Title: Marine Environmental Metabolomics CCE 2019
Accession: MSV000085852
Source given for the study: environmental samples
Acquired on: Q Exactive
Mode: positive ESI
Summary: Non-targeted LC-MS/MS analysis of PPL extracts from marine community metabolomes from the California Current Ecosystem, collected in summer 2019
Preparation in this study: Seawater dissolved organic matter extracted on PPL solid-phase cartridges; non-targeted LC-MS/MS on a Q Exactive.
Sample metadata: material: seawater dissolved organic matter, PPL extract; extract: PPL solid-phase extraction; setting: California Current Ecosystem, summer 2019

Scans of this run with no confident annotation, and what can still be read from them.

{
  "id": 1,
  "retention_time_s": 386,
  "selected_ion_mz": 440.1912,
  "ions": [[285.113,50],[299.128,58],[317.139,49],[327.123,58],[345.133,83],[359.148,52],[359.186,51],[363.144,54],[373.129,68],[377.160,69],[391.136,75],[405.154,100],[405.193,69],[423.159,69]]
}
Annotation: Ion C21H30NO9+, likely [M+NH4]+ of C21H26O9; structure open.

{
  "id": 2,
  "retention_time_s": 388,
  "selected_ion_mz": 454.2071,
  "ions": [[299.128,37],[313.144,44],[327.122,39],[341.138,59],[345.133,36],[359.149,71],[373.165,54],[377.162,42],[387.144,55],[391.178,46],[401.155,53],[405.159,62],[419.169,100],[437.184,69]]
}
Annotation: Ion C22H32NO9+, likely [M+NH4]+ of C22H28O9; structure open.

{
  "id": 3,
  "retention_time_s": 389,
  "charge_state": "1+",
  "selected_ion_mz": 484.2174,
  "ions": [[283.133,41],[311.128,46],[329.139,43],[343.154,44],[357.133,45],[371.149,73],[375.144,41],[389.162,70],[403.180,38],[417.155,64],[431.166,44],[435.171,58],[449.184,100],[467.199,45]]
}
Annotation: Ion C23H34NO10+, likely [M+NH4]+ of C23H30O10; structure open.

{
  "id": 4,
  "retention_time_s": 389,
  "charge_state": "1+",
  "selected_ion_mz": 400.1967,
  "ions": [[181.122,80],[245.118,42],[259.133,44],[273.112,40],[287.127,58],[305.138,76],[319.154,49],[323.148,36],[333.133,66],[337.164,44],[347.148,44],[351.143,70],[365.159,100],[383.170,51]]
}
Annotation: Ion C19H30NO8+, likely [M+NH4]+ of C19H26O8; structure open.

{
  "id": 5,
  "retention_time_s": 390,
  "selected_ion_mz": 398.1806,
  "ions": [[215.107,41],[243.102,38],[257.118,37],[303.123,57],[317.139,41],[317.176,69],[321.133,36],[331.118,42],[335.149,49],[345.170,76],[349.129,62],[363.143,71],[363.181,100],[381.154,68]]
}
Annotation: Losses from the precursor: NH3 to 381.154. Ion C19H28NO8+, likely [M+NH4]+ of C19H24O8; structure open.

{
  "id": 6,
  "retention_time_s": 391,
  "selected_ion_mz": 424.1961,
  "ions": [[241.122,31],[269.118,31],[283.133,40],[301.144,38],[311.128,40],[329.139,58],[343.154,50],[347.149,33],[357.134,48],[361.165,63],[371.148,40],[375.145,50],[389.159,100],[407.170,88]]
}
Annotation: Losses from the precursor: NH3 to 407.170, H2O + NH3 to 389.159. Ion C21H30NO8+, likely [M+NH4]+ of C21H26O8; structure open.

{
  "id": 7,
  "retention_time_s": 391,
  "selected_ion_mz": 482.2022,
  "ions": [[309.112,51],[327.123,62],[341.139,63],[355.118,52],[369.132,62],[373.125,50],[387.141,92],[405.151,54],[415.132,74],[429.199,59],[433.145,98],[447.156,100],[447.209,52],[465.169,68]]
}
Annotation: Composition C23H32NO10+; not identified further.

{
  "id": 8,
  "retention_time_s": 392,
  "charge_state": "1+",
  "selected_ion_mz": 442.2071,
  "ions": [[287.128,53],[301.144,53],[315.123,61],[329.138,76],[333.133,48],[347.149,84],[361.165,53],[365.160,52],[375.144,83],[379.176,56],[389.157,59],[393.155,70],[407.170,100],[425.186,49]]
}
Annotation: Losses from the precursor: H2O + NH3 to 407.170. Ion C21H32NO9+, likely [M+NH4]+ of C21H28O9; structure open.

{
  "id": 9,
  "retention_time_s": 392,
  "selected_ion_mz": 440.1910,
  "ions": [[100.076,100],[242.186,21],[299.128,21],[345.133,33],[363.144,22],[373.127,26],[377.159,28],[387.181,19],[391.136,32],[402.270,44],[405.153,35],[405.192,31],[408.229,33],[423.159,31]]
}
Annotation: Composition C21H30NO9+; not identified further.

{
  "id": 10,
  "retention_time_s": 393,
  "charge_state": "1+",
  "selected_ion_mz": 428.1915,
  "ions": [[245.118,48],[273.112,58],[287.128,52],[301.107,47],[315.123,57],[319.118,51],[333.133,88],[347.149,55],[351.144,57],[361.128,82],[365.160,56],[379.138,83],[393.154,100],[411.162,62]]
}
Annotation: Fragments: 365.160 C19H25O7+, 333.133 C18H21O6+. Ion C20H30NO9+, likely [M+NH4]+ of C20H26O9; structure open.

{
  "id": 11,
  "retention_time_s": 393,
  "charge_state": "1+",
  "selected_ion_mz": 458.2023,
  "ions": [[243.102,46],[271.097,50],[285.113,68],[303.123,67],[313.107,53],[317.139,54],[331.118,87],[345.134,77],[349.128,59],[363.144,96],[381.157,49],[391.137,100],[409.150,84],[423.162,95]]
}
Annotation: Composition C21H32NO10+; not identified further.

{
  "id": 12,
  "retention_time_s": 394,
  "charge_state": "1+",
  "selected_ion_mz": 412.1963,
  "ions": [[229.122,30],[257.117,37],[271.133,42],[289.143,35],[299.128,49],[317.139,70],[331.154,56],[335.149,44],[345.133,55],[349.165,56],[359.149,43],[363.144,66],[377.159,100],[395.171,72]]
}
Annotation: Losses from the precursor: NH3 to 395.171, H2O + NH3 to 377.159. Peaks explained: 395.171 C20H27O8+, 363.144 C19H23O7+, 349.165 C19H25O6+, 317.139 C18H21O5+. Ion C20H30NO8+, likely [M+NH4]+ of C20H26O8; structure open.

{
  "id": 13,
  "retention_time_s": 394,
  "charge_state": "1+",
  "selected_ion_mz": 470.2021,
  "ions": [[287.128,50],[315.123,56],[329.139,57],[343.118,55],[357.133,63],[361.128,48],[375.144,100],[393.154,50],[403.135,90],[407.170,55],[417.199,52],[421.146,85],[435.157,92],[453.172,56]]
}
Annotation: Composition C22H32NO10+; not identified further.

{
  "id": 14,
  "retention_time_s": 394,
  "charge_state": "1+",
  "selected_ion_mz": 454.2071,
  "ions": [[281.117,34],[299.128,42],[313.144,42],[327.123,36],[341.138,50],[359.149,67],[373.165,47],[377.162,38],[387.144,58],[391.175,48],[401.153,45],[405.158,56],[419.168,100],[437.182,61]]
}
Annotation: Losses from the precursor: NH3 to 437.182. Ion C22H32NO9+, likely [M+NH4]+ of C22H28O9; structure open.

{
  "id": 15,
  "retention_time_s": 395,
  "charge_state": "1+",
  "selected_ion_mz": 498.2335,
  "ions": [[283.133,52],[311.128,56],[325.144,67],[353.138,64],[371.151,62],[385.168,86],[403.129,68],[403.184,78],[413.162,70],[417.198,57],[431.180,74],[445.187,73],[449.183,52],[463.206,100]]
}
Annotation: Composition C24H36NO10+; not identified further. This scan alone may not settle the call.

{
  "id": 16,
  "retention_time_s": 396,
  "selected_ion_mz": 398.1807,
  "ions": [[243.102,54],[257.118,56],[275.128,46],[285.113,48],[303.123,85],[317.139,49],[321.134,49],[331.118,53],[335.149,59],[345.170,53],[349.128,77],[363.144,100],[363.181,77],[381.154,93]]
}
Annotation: Losses from the precursor: NH3 to 381.154. Main product ions: 381.154 C19H25O8+, 349.128 C18H21O7+, 303.123 C17H19O5+. Ion C19H28NO8+, likely [M+NH4]+ of C19H24O8; structure open.

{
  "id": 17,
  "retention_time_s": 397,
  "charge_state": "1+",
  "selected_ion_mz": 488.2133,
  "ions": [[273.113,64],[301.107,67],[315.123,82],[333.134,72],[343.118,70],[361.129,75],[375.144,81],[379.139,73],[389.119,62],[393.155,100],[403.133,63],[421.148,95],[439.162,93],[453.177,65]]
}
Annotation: Losses from the precursor: H2O + NH3 to 453.177. Ion C22H34NO11+, likely [M+NH4]+ of C22H30O11; structure open.

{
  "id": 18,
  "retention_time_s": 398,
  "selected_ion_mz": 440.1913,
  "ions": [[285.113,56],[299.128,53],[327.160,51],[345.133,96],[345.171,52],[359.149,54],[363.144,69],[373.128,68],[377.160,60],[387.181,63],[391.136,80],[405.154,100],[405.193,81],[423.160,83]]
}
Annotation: Fragments: 363.144 C19H23O7+, 345.133 C19H21O6+. Ion C21H30NO9+, likely [M+NH4]+ of C21H26O9; structure open.

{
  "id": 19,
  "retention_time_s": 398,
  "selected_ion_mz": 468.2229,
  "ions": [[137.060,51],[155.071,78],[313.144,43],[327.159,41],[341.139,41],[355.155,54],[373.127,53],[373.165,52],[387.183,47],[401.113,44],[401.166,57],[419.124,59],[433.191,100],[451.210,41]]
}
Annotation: Composition C23H34NO9+; not identified further.

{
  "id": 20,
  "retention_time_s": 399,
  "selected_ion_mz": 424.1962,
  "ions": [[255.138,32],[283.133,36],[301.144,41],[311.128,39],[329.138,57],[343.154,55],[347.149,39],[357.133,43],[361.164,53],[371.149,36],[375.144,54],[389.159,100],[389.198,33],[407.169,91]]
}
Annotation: Losses from the precursor: H2O + NH3 to 389.159. Peaks explained: 375.144 C20H23O7+, 347.149 C19H23O6+, 343.154 C20H23O5+, 311.128 C19H19O4+, 301.144 C18H21O4+, 283.133 C18H19O3+. Ion C21H30NO8+, likely [M+NH4]+ of C21H26O8; structure open.

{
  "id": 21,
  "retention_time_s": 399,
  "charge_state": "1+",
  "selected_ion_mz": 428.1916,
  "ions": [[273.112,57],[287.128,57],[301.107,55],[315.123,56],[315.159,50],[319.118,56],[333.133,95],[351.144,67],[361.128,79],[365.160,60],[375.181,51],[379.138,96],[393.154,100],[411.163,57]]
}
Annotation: Peaks explained: 365.160 C19H25O7+, 333.133 C18H21O6+, 319.118 C17H19O6+, 315.159 C19H23O4+, 301.107 C17H17O5+, 287.128 C17H19O4+. Ion C20H30NO9+, likely [M+NH4]+ of C20H26O9; structure open.

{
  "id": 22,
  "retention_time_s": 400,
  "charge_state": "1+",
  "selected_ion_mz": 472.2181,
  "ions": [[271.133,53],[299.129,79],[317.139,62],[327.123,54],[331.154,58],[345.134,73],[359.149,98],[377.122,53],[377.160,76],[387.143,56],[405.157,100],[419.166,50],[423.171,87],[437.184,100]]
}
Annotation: Main product ions: 377.160 C20H25O7+, 359.149 C20H23O6+. Ion C22H34NO10+, likely [M+NH4]+ of C22H30O10; structure open.

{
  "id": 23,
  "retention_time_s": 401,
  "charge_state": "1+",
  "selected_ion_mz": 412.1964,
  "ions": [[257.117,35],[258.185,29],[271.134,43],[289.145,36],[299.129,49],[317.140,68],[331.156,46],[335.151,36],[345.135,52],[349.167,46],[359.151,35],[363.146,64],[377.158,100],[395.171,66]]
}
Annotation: Losses from the precursor: NH3 to 395.171. Composition C20H30NO8+; not identified further.

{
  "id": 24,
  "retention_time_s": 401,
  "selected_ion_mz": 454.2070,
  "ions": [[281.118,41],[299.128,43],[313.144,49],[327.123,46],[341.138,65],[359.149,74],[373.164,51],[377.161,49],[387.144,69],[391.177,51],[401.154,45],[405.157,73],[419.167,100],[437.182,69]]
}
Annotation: Losses from the precursor: NH3 to 437.182. Fragment formulas: 437.182 C22H29O9+, 391.177 C21H27O7+, 377.161 C20H25O7+, 313.144 C19H21O4+. Composition C22H32NO9+; not identified further.

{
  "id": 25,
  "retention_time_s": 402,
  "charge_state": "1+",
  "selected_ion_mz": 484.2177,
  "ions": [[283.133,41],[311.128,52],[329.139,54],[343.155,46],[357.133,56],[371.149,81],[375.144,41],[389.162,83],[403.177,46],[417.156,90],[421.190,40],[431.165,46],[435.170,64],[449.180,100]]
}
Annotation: Ion C23H34NO10+, likely [M+NH4]+ of C23H30O10; structure open.

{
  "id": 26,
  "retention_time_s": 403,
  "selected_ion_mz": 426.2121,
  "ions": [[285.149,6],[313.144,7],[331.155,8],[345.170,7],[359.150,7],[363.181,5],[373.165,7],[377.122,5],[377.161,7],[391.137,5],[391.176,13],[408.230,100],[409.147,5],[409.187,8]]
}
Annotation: Losses from the precursor: H2O + NH3 to 391.176. Fragment formulas: 409.187 C21H29O8+, 391.176 C21H27O7+, 377.161 C20H25O7+, 345.170 C20H25O5+, 331.155 C19H23O5+, 313.144 C19H21O4+. Ion C21H32NO8+, likely [M+NH4]+ of C21H28O8; structure open. Some main peaks are unassigned, so the spectrum may be mixed.

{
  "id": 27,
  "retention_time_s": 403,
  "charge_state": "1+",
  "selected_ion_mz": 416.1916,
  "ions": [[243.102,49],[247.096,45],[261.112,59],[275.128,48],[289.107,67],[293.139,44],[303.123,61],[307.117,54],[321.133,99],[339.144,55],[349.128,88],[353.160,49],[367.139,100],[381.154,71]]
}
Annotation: Ion C19H30NO9+, likely [M+NH4]+ of C19H26O9; structure open.

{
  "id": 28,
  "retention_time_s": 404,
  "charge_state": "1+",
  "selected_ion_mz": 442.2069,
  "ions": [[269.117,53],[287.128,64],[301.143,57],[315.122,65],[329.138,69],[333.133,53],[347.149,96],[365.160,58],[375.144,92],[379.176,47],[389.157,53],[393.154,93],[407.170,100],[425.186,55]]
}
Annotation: Ion C21H32NO9+, likely [M+NH4]+ of C21H28O9; structure open.

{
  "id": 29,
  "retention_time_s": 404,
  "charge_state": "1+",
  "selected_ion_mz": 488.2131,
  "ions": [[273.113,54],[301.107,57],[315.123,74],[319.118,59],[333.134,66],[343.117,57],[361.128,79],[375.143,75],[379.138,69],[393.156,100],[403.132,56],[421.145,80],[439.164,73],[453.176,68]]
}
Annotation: Best ion formula, uncertain: C22H34NO11+.
